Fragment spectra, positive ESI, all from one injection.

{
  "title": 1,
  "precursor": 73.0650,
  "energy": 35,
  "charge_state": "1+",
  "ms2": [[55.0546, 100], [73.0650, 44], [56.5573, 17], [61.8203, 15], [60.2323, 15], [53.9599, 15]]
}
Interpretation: Composition C4H9O+; not identified further. RT = 220 s.
Structure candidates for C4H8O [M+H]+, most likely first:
  2-methylpropanal, CC(C)C=O (0.14)
  Butanone, CCC(C)=O (0.08)
  Butanal, CCCC=O (0.03)
  not listed (0.75)
Peaks:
  73.0650 C4H9O+ precursor
  55.0546 C4H7+ (H2O lost)

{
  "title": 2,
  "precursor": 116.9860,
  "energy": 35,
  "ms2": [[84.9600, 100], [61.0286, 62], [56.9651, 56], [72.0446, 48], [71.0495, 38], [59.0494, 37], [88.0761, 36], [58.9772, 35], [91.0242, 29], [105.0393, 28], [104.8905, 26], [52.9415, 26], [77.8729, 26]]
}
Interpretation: Likely inorganic or metal-containing ion. A better scan would help confirm this. RT = 217 s

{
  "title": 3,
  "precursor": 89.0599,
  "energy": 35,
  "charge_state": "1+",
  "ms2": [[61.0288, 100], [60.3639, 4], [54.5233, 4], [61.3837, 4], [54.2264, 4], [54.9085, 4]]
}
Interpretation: C4H9O2+; most likely C4H8O2 as [M+H]+. No structure assigned. A better scan would help confirm this. RT = 217 s.
Structure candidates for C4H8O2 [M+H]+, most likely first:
  Ethyl acetate, CCOC(C)=O (0.45)
  Isopropyl formate, CC(C)OC=O (0.10)
  not listed (0.45)
Peaks:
  61.0288 C2H5O2+ (C2H4 lost)

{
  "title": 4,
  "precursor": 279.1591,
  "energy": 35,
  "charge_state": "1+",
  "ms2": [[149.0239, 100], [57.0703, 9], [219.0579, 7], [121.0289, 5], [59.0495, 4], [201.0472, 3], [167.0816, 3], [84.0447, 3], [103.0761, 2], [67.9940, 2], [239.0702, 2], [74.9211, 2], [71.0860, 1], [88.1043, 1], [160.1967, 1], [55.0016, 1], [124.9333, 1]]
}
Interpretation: Likely Dibutyl phthalate, CCCCOC(=O)c1ccccc1C(=O)OCCCC or a close isomer (C16H22O4, [M+H]+). Class: Benzene and substituted derivatives. RT = 220 s.
Structure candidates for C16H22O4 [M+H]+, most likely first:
  Dibutyl phthalate, CCCCOC(=O)c1ccccc1C(=O)OCCCC (0.81)
  Diisobutyl phthalate, CC(C)COC(=O)c1ccccc1C(=O)OCC(C)C (0.06)
  not listed (0.13)
Peaks:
  149.0239 C8H5O3+
  121.0289 C7H5O2+
  57.0703 C4H9+

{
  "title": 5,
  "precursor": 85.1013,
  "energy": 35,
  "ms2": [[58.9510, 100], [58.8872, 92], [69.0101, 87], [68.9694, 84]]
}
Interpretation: Ion formula probably C6H13+. Much of the strong signal is not assigned to this ion. The spectrum may be mixed. RT = 218 s

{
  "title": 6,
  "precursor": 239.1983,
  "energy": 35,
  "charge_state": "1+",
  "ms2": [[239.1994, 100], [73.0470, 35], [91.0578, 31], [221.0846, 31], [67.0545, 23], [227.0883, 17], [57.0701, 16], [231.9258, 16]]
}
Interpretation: Likely siloxane background ion. RT = 216 s

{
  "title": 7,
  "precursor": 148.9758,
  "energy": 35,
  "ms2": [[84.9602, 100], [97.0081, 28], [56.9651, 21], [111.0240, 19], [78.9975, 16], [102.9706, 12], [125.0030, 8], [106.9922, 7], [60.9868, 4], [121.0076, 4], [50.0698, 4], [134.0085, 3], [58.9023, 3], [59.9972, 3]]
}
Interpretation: Precursor loses CH2O2 + H2O to 84.9602. The spectrum may be mixed. RT = 215 s

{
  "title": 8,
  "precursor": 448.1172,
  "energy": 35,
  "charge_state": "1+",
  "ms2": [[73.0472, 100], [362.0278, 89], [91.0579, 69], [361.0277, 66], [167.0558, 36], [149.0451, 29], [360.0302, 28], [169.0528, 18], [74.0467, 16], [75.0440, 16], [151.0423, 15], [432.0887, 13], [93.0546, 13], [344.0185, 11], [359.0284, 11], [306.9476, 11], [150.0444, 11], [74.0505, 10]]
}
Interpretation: Likely metal adduct ion. RT = 215 s

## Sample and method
Organism or sample type: Vibrio cholerae
Mass spectrometer: Thermo Fusion Orbitrap
Run details: method: rp pos; strain: N16961 background; material: bacterial cells; factor: mutanat; sample source: Bacterial origin
Data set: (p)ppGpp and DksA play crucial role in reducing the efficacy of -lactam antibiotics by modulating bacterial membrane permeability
